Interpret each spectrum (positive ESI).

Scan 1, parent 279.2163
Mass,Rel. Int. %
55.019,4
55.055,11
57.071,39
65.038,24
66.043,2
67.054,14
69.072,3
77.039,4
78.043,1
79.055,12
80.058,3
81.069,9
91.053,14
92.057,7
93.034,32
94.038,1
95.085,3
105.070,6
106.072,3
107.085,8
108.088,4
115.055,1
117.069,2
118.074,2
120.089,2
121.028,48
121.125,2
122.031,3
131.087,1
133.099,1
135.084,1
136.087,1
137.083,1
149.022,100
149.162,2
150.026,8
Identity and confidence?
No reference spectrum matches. Formula: undetermined. By mass alone: 105.070 C8H9+, 81.069 C6H9+, 79.055 C6H7+, 67.054 C5H7+, 65.038 C5H5+, 57.071 C4H9+, 55.055 C4H7+. Elutes at 36.2 min.

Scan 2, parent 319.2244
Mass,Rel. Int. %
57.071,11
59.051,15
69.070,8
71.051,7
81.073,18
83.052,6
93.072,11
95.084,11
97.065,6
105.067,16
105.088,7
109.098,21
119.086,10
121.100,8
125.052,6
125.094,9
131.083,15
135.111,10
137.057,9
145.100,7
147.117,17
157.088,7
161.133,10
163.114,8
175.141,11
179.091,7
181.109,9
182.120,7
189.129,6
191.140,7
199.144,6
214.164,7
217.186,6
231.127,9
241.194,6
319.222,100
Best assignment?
The ion is C20H31O3+. Elutes at 36.2 min.

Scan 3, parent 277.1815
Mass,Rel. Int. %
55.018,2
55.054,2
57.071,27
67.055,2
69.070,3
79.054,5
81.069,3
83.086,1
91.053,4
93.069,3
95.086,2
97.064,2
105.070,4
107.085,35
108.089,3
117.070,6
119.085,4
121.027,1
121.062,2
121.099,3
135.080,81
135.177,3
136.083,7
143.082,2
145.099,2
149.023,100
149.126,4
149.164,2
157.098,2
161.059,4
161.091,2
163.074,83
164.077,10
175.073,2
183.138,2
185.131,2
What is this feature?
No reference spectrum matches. Formula: undetermined. By mass alone: 117.070 C9H9+, 79.054 C6H7+, 57.071 C4H9+. Elutes at 36.3 min.

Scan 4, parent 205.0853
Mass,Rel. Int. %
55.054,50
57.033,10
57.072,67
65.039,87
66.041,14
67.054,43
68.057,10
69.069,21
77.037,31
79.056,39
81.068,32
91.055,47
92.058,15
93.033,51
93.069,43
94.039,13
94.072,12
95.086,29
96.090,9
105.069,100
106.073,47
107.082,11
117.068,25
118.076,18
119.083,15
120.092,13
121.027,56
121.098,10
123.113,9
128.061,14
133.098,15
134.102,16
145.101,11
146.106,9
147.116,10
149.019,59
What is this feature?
Tentative composition C12H13O3+. Confidence 0.61. Elutes at 36.3 min.
Peak assignments: 55.054: C4H7+ (loss of C8H6O3); 57.033: C3H5O+ (loss of C9H8O2); 65.039: C5H5+ (loss of C7H8O3); 67.054: C5H7+ (loss of C7H6O3); 69.069: C5H9+ (loss of C7H4O3); 77.037: C6H5+ (loss of C6H8O3); 93.033: C6H5O+ (loss of C6H8O2); 93.069: C7H9+ (loss of C5H4O3); 105.069: C8H9+ (loss of C4H4O3); 117.068: C9H9+ (loss of C3H4O3); 119.083: C9H11+ (loss of C3H2O3); 121.027: C7H5O2+ (loss of C5H8O)

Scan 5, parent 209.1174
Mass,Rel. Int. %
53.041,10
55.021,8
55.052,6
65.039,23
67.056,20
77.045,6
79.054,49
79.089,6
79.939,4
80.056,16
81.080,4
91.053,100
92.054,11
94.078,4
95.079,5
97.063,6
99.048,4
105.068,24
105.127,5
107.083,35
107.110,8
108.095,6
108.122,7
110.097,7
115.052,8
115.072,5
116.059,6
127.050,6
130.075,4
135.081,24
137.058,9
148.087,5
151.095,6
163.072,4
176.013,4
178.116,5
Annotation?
Tentative composition C12H17O3+. Confidence 0.80. Elutes at 36.4 min.
Peak assignments: 55.052: C4H7+ (loss of C8H10O3); 65.039: C5H5+ (loss of C7H12O3); 79.054: C6H7+ (loss of C6H10O3); 91.053: C7H7+ (loss of C5H10O3); 97.063: C6H9O+ (loss of C6H8O2); 135.081: C9H11O+ (loss of C3H6O2); 137.058: C8H9O2+ (loss of C4H8O)

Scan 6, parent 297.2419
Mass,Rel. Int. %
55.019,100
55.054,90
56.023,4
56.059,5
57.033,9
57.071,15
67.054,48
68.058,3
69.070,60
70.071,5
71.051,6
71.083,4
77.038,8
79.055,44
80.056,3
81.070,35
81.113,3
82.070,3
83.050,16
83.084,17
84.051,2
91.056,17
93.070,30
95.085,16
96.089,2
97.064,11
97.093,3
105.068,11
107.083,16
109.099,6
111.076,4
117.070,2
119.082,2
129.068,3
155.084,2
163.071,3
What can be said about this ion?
A weak lead: FA 18:2;O, C18H32O3, [M+H]+. Confidence 0.66. Elutes at 36.7 min.
Peak assignments: 55.019: C3H3O+; 55.054: C4H7+; 57.033: C3H5O+; 57.071: C4H9+; 67.054: C5H7+; 69.070: C5H9+; 77.038: C6H5+; 79.055: C6H7+; 81.070: C6H9+; 83.050: C5H7O+; 83.084: C6H11+; 93.070: C7H9+; 95.085: C7H11+; 97.064: C6H9O+; 105.068: C8H9+ (loss of C10H24O3); 109.099: C8H13+ (loss of C10H20O3)

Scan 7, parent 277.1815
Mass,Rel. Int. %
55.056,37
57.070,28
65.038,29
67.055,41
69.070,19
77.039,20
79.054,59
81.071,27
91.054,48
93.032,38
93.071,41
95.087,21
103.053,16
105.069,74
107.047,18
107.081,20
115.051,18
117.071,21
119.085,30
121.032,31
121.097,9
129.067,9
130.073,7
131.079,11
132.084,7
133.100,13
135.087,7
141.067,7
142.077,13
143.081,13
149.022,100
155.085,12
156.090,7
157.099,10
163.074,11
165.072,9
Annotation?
Tentative composition C14H29O3S+. The call may need more than this one scan. Confidence 0.69. Elutes at 36.9 min.
Peak assignments: 57.070: C4H9+; 65.038: C5H5+; 69.070: C5H9+; 77.039: C6H5+; 79.054: C6H7+ (loss of C8H22O3S); 91.054: C7H7+ (loss of C7H22O3S); 93.032: C6H5O+ (loss of C8H24O2S); 103.053: C8H7+ (loss of C6H22O3S); 105.069: C8H9+ (loss of C6H20O3S); 107.047: C7H7O+ (loss of C7H22O2S); 117.071: C9H9+ (loss of C5H20O3S); 119.085: C9H11+ (loss of C5H18O3S); 121.032: C4H9O2S+ (loss of C10H20O)

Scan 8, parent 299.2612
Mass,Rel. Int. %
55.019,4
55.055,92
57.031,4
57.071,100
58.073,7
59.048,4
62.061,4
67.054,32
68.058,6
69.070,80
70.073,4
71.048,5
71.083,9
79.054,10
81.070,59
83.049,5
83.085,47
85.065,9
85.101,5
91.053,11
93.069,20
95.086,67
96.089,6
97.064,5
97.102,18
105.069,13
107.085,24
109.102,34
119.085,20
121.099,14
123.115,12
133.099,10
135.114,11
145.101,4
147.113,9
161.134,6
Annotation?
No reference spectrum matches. Formula: undetermined. By mass alone: 109.102 C8H13+, 97.102 C7H13+, 95.086 C7H11+, 83.085 C6H11+, 81.070 C6H9+, 79.054 C6H7+, 69.070 C5H9+, 67.054 C5H7+, 57.071 C4H9+, 55.055 C4H7+. Elutes at 37.0 min.

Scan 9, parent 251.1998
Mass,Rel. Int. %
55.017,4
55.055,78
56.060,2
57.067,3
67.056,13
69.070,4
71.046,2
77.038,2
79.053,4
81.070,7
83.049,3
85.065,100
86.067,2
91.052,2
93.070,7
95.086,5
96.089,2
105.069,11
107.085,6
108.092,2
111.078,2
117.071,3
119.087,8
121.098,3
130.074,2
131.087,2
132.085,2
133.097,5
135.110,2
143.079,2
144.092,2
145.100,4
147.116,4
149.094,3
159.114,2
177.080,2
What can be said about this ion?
C16H27O2+; most likely C16H26O2 as [M+H]+. No structure assigned. Confidence 0.76. Elutes at 37.0 min.
Peak assignments: 55.055: C4H7+ (loss of C12H20O2); 69.070: C5H9+ (loss of C11H18O2); 79.053: C6H7+ (loss of C10H20O2); 81.070: C6H9+ (loss of C10H18O2); 85.065: C5H9O+ (loss of C11H18O); 93.070: C7H9+ (loss of C9H18O2); 95.086: C7H11+ (loss of C9H16O2); 105.069: C8H9+ (loss of C8H18O2); 107.085: C8H11+ (loss of C8H16O2)

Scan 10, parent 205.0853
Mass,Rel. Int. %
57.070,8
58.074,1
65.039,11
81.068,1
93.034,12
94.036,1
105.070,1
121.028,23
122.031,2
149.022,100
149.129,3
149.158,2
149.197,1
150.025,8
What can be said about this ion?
Tentatively Monobutyl phthalate, CCCCOC(=O)c1ccccc1C(=O)O (C12H14O4, [M+H-H2O]+). Class: Benzene and substituted derivatives. Confidence 0.70. Elutes at 37.1 min.
Structure candidates for C12H14O4 [M+H-H2O]+, most likely first: Monobutyl phthalate, CCCCOC(=O)c1ccccc1C(=O)O (0.70); other (0.30)
Peak assignments: 57.070: C4H9+ (loss of C8H4O3); 65.039: C5H5+ (loss of C7H8O3); 93.034: C6H5O+ (loss of C6H8O2); 121.028: C7H5O2+ (loss of C5H8O); 149.022: C8H5O3+ (loss of C4H8)

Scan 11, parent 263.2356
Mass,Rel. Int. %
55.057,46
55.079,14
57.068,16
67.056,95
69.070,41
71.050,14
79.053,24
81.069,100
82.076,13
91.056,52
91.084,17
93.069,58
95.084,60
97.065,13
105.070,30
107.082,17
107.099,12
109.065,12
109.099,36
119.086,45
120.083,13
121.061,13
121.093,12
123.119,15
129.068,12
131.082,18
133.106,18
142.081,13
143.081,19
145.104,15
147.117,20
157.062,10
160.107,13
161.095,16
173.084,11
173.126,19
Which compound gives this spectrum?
C18H31O+; most likely C18H30O as [M+H]+. No structure assigned. Elutes at 37.1 min.

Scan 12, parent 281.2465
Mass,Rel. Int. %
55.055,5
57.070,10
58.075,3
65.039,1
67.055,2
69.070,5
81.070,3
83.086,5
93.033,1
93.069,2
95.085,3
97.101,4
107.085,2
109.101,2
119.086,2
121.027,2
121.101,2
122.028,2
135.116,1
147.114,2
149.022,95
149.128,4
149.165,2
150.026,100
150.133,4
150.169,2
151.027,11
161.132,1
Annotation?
The ion is C18H33O2+. This scan alone may not settle the call. Much of the strong signal is not assigned to this ion. Elutes at 37.2 min.

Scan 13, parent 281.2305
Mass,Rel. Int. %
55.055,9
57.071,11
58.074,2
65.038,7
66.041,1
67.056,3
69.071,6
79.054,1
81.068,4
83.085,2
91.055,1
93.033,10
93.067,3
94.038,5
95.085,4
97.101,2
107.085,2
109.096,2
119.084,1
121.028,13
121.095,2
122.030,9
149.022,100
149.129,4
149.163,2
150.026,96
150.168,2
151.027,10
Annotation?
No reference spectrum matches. Formula: undetermined. By mass alone: 69.071 C5H9+, 65.038 C5H5+, 57.071 C4H9+, 55.055 C4H7+. Elutes at 37.3 min.

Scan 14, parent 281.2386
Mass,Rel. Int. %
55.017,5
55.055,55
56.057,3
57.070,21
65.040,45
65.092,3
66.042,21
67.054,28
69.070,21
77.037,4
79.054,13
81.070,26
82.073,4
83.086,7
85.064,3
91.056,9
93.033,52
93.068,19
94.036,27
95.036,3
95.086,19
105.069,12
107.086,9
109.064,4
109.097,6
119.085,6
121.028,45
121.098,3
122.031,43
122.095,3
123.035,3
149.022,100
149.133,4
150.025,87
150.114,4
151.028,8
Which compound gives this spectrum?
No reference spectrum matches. Formula: undetermined. By mass alone: 81.070 C6H9+, 79.054 C6H7+, 69.070 C5H9+, 67.054 C5H7+, 65.040 C5H5+, 57.070 C4H9+, 55.055 C4H7+. Elutes at 37.4 min.

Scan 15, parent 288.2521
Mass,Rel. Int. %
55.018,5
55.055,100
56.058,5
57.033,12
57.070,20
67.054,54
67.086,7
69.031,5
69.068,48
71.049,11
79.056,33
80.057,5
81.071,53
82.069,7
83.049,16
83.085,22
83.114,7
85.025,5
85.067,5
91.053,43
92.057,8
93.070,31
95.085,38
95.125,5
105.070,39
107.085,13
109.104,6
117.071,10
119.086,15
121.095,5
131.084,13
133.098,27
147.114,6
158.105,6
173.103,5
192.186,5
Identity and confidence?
C16H34NO3+; most likely C16H30O3 as [M+NH4]+. No structure assigned. Confidence 0.72. Elutes at 37.4 min.
Peak assignments: 55.018: C3H3O+; 55.055: C4H7+; 57.033: C3H5O+; 57.070: C4H9+; 67.054: C5H7+; 69.068: C5H9+; 71.049: C4H7O+; 81.071: C6H9+; 83.049: C5H7O+; 83.085: C6H11+; 91.053: C7H7+ (loss of C9H27NO3); 93.070: C7H9+ (loss of C9H25NO3); 95.085: C7H11+ (loss of C9H23NO3); 105.070: C8H9+ (loss of C8H25NO3); 107.085: C8H11+ (loss of C8H23NO3); 119.086: C9H11+ (loss of C7H23NO3)

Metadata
Species: Sarcandra hainanensis
Acquired on: 6520B Q-TOF LC/MS
Preparation in this study: Plant extract analysed by UPLC-MS/MS on an Agilent 6520B Q-TOF in positive mode, with separate acquisitions for precursor ranges 200-400, 400-600 and 600-1000.
Material: plant extract
Project: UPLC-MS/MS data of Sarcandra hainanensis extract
